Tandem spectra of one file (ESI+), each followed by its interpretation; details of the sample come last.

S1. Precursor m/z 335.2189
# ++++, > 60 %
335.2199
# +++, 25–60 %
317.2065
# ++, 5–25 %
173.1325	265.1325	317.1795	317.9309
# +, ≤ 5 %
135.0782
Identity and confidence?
Ion formula probably C18H32NaO4+. This scan alone may not settle the call. Retention 8.2 min.

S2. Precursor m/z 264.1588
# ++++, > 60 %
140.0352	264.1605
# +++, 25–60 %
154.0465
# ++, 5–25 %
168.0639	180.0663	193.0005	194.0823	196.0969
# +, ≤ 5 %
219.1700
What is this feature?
Ion formula probably C15H22NO3+. This scan alone may not settle the call. Retention 8.4 min.

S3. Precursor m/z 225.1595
# ++++, > 60 %
43.0169 [C2H3O+]	60.0813 [C3H10N+]	67.0423	107.0597 [C6H7N2+]	109.0753 [C6H9N2+]	137.0712 [C7H9N2O+]	193.1353
# +++, 25–60 %
55.0530	68.0492 [C4H6N+]	91.0526	118.9182	135.0504	136.0635 [C7H8N2O+•]	138.0733	150.0794 [C8H10N2O+•]	153.0650 [C7H9N2O2+]	177.0995
# ++, 5–25 %
43.0296	56.9726	82.0524	108.0682 [C6H8N2+•]	109.1102	136.0999 [C8H12N2+•]	141.0682	149.0701	151.0872 [C8H11N2O+]
# +, ≤ 5 %
67.0857	154.0815
Which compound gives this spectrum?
Ion formula probably C12H21N2O2+. Retention 8.4 min.

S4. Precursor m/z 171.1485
# ++++, > 60 %
46.0644 [C2H8N+]	55.0540 [C4H7+]	72.0445 [C3H6NO+]
# ++, 5–25 %
83.0840	86.0181	88.9816	89.0704 [C3H9N2O+]	98.9613	136.8998
# +, ≤ 5 %
72.0778
What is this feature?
Likely 3-Cyclohexyl-1,1-dimethylurea, CN(C)C(=O)NC1CCCCC1 (C9H18N2O, [M+H]+). Likely class: Organic carbonic acids and derivatives. Retention 8.4 min.
Chance of each structure for C9H18N2O [M+H]+: 3-Cyclohexyl-1,1-dimethylurea, CN(C)C(=O)NC1CCCCC1 (72%) | other (28%)

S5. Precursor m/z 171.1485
# ++++, > 60 %
55.0537 [C4H7+]	72.0433 [C3H6NO+]
# +++, 25–60 %
41.0374	46.0647 [C2H8N+]
Identity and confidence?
Likely 3-Cyclohexyl-1,1-dimethylurea, CN(C)C(=O)NC1CCCCC1 (C9H18N2O, [M+H]+). Likely class: Organic carbonic acids and derivatives. This scan alone may not settle the call. Retention 8.2 min.
Chance of each structure for C9H18N2O [M+H]+: 3-Cyclohexyl-1,1-dimethylurea, CN(C)C(=O)NC1CCCCC1 (86%) | other (14%)

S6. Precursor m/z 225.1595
# ++++, > 60 %
100.1121 [C6H14N+]	193.1321
# +++, 25–60 %
41.0385 [C3H5+]	55.0546 [C4H7+]	61.0395	225.1600 [precursor]
# ++, 5–25 %
55.0615	70.0282 [C3H4NO+]	81.0696 [C6H9+]	83.0857 [C6H11+]	96.0795	108.0611	120.0813 [C8H10N+]	137.0333	137.0707 [C7H9N2O+]	165.1029 [C9H13N2O+]	179.1164	183.1185	207.1489 [C12H19N2O+]	208.1562 [C12H20N2O+•]	214.8294
# +, ≤ 5 %
61.0845	182.1031
Annotation?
Ion C12H21N2O2+, likely [M+H]+ of C12H20N2O2; structure open. Retention 8.4 min.

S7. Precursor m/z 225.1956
# ++++, > 60 %
225.1961 [precursor]
# ++, 5–25 %
100.1112 [C6H14N+]	193.1314
# +, ≤ 5 %
61.0392	72.0786	83.0845 [C6H11+]	179.1175	183.9637	196.1191	208.1554	210.1046
Identity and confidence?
Tentatively Dicyclohexylurea, O=C(NC1CCCCC1)NC1CCCCC1 (C13H24N2O, [M+H]+). Likely class: Organic carbonic acids and derivatives. Retention 8.4 min.
Chance of each structure for C13H24N2O [M+H]+: Dicyclohexylurea, O=C(NC1CCCCC1)NC1CCCCC1 (66%) | other (34%)

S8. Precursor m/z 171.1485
# ++++, > 60 %
72.0437 [C3H6NO+]
# +++, 25–60 %
46.0642 [C2H8N+]	55.0540 [C4H7+]	120.8831
# ++, 5–25 %
88.9072	156.0792
# +, ≤ 5 %
72.0949
Annotation?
Likely 3-Cyclohexyl-1,1-dimethylurea, CN(C)C(=O)NC1CCCCC1 (C9H18N2O, [M+H]+). Likely class: Organic carbonic acids and derivatives. This scan alone may not settle the call. Retention 8.2 min.
Chance of each structure for C9H18N2O [M+H]+: 3-Cyclohexyl-1,1-dimethylurea, CN(C)C(=O)NC1CCCCC1 (86%) | other (14%)

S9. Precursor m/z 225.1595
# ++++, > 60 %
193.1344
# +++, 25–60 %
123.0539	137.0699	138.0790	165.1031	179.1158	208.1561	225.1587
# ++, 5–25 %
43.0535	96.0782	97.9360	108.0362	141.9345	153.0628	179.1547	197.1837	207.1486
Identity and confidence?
Ion formula C12H21N2O2+; adduct and structure open. This scan alone may not settle the call. Retention 8.2 min.

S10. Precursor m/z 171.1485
# ++++, > 60 %
171.1479 [precursor]
# +++, 25–60 %
89.0701 [C3H9N2O+]
# ++, 5–25 %
46.0647 [C2H8N+]	72.0443 [C3H6NO+]	94.9647
# +, ≤ 5 %
86.0183
Which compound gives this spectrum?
Tentatively 3-Cyclohexyl-1,1-dimethylurea, CN(C)C(=O)NC1CCCCC1 (C9H18N2O, [M+H]+). Likely class: Organic carbonic acids and derivatives. Retention 8.2 min.
Chance of each structure for C9H18N2O [M+H]+: 3-Cyclohexyl-1,1-dimethylurea, CN(C)C(=O)NC1CCCCC1 (70%) | other (30%)

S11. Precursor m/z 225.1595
# ++++, > 60 %
137.0702 [C7H9N2O+]
# +++, 25–60 %
61.0393	164.0926
# ++, 5–25 %
41.0385 [C3H5+]	55.0535 [C4H7+]	67.0408	71.9519	81.0566	92.0485 [C6H6N+]	96.0780	97.0872	107.0588	108.0006	109.0760 [C6H9N2+]	110.0958 [C7H12N+]	111.0532	112.0633	121.0768 [C7H9N2+]	123.0536	135.0911 [C8H11N2+]	149.0704	149.1073 [C9H13N2+]	151.0861 [C8H11N2O+]
# +, ≤ 5 %
43.0527	123.0915 [C7H11N2+]	136.0602
Which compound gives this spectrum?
Ion formula probably C12H21N2O2+. Retention 8.4 min.

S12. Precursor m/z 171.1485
# ++++, > 60 %
46.0642 [C2H8N+]	72.0442 [C3H6NO+]
# +++, 25–60 %
89.0699 [C3H9N2O+]	171.1503 [precursor]
# ++, 5–25 %
44.9911	55.0534 [C4H7+]	72.9445	86.0193	86.9326	94.9658
# +, ≤ 5 %
54.9460	55.9340
Annotation?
Ion C9H19N2O+, likely [M+H]+ of C9H18N2O; structure open. Likely class: Organic carbonic acids and derivatives. This scan alone may not settle the call. Retention 8.2 min.
Chance of each structure for C9H18N2O [M+H]+: 3-Cyclohexyl-1,1-dimethylurea, CN(C)C(=O)NC1CCCCC1 (35%) | other (65%)

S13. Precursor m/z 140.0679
# ++++, > 60 %
51.0214	55.0411	91.0543
# +++, 25–60 %
55.9341	71.0105 [CH4NaO2+]
# ++, 5–25 %
57.9364
# +, ≤ 5 %
51.0492
What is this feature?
Ion C5H11NNaO2+, likely [M+Na]+ of C5H11NO2; structure open. This scan alone may not settle the call. Retention 8.3 min.
Chance of each structure for C5H11NO2 [M+Na]+: VALINE, CC(C)C(N)C(=O)O (10%) | Amyl nitrite, CC(C)CCON=O (6%) | Isovaline, CCC(C)(N)C(=O)O (6%) | other (78%)

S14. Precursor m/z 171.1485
# ++++, > 60 %
89.0710 [C3H9N2O+]
# +++, 25–60 %
46.0646 [C2H8N+]	72.0444 [C3H6NO+]	171.1481 [precursor]
# ++, 5–25 %
83.0853 [C6H11+]	84.0433 [C4H6NO+]	127.0239	130.0081
Annotation?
Likely 3-Cyclohexyl-1,1-dimethylurea, CN(C)C(=O)NC1CCCCC1 (C9H18N2O, [M+H]+). Likely class: Organic carbonic acids and derivatives. Retention 8.3 min.
Chance of each structure for C9H18N2O [M+H]+: 3-Cyclohexyl-1,1-dimethylurea, CN(C)C(=O)NC1CCCCC1 (70%) | other (30%)

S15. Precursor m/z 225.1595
# ++++, > 60 %
137.0700 [C7H9N2O+]	164.0933 [C9H12N2O+•]
# +++, 25–60 %
82.0647 [C5H8N+]	105.0702 [C8H9+]	151.0852
# ++, 5–25 %
82.0273	92.8705	95.0573	135.0915 [C8H11N2+]	139.0510	149.1073 [C9H13N2+]	179.1172 [C10H15N2O+]
# +, ≤ 5 %
41.0360	164.1625
Identity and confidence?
Ion formula probably C12H21N2O2+. Retention 8.3 min.
Chance of each structure for C12H20N2O2 [M+H]+: CCC(C)c1ncc(C(C)CCO)[nH]c1=O (in silico) (6%) | CCC(C)c1cnc(C(C)CO)c(OC)n1 (in silico) (6%) | other (88%)

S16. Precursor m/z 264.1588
# ++++, > 60 %
55.0179 [C3H3O+]
# +++, 25–60 %
122.0226 [C6H4NO2+]	132.0446 [C8H6NO+]	140.0326	154.0482
# ++, 5–25 %
54.0331 [C3H4N+]	55.0558	68.0129 [C3H2NO+]	91.0523	112.0741	136.0384 [C7H6NO2+]	148.0388 [C8H6NO2+]
# +, ≤ 5 %
41.0380 [C3H5+]	67.0744	140.0716	168.0640
Identity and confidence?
Ion formula probably C15H22NO3+. Retention 8.4 min.
Chance of each structure for C15H21NO3 [M+H]+: Pyridoxatin, C=CC1CC(C)CC(C)C1c1c(O)ccn(O)c1=O (43%) | other (57%)

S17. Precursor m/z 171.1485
# ++++, > 60 %
171.1488 [precursor]
# +++, 25–60 %
89.0705 [C3H9N2O+]	94.9670
# ++, 5–25 %
72.0432	73.0756 [C3H9N2+]	83.0862 [C6H11+]	88.9512	105.0695	125.1064 [C7H13N2+]	130.1245
# +, ≤ 5 %
46.0647 [C2H8N+]	55.0536 [C4H7+]	86.0438
Annotation?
Likely 3-Cyclohexyl-1,1-dimethylurea, CN(C)C(=O)NC1CCCCC1 (C9H18N2O, [M+H]+). Likely class: Organic carbonic acids and derivatives. This scan alone may not settle the call. Retention 8.4 min.
Chance of each structure for C9H18N2O [M+H]+: 3-Cyclohexyl-1,1-dimethylurea, CN(C)C(=O)NC1CCCCC1 (86%) | other (14%)

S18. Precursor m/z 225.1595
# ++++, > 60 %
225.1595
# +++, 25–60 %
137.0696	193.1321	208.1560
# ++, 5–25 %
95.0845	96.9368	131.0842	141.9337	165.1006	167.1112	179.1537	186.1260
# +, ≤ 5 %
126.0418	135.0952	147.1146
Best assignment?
Ion formula probably C12H21N2O2+. Retention 8.4 min.

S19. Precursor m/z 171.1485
# ++++, > 60 %
46.0647 [C2H8N+]	55.0538 [C4H7+]	72.0438 [C3H6NO+]
# +++, 25–60 %
53.9389
# ++, 5–25 %
43.0411	83.0860 [C6H11+]	88.9527	153.0366
# +, ≤ 5 %
72.0684
Best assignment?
Likely 3-Cyclohexyl-1,1-dimethylurea, CN(C)C(=O)NC1CCCCC1 (C9H18N2O, [M+H]+). Likely class: Organic carbonic acids and derivatives. Retention 8.3 min.
Chance of each structure for C9H18N2O [M+H]+: 3-Cyclohexyl-1,1-dimethylurea, CN(C)C(=O)NC1CCCCC1 (71%) | other (29%)

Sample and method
Source: Aspergillus section Flavi
Acquired on: Agilent Quadrupole Time-of-Flight LC/MS
Medium: Czapek yeast agar (CYA)
Time: 7 days
Material: agar culture plugs
Extract: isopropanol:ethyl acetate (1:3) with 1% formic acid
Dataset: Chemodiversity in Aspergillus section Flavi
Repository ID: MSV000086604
